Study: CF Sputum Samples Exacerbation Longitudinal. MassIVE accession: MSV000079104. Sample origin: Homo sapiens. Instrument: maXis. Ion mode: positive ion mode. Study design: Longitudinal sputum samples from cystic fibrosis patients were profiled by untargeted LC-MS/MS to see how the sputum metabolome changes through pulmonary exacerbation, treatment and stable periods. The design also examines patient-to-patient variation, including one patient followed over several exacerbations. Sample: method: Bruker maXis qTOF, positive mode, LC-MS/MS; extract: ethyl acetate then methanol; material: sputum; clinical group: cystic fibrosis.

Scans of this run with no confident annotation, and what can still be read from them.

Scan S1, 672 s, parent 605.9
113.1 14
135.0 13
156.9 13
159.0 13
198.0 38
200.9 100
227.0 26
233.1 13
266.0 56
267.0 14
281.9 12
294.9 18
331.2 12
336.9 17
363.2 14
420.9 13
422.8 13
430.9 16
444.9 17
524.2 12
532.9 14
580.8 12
Reads as inorganic or metal-containing ion.

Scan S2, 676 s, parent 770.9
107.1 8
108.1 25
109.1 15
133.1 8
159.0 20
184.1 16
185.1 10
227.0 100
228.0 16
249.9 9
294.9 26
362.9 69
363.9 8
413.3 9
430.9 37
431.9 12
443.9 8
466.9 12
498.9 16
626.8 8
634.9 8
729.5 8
Likely salt cluster ion: C11H7O18F6Na10+. A better scan would help confirm this.

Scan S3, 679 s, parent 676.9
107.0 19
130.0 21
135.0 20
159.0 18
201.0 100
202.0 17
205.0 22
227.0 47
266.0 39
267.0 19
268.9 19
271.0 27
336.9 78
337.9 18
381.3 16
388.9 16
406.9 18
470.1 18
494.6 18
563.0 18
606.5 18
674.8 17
Reads as inorganic or metal-containing ion.

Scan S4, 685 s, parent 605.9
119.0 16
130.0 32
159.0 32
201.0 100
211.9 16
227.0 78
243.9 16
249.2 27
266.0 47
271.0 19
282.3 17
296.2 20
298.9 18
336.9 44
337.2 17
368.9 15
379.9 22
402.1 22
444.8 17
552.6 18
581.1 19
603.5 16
Reads as inorganic or metal-containing ion.

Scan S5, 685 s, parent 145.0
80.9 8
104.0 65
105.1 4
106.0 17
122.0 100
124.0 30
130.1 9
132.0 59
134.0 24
Reads as inorganic or metal-containing ion.

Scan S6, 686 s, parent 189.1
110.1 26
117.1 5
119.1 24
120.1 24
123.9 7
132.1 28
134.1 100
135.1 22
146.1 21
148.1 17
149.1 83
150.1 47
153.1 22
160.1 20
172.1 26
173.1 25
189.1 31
Tentative composition C12H17N2+. A better scan would help confirm this.

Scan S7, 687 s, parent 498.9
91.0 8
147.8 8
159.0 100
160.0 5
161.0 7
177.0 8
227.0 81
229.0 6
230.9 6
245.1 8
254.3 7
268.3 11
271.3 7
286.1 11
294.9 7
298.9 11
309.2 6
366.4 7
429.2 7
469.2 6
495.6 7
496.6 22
Reads as inorganic or metal-containing ion. A better scan would help confirm this.

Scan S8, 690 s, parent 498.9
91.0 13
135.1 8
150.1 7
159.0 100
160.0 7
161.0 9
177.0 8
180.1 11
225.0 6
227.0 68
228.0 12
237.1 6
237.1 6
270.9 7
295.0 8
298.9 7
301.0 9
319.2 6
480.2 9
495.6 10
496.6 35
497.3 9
Reads as inorganic or metal-containing ion. A better scan would help confirm this.
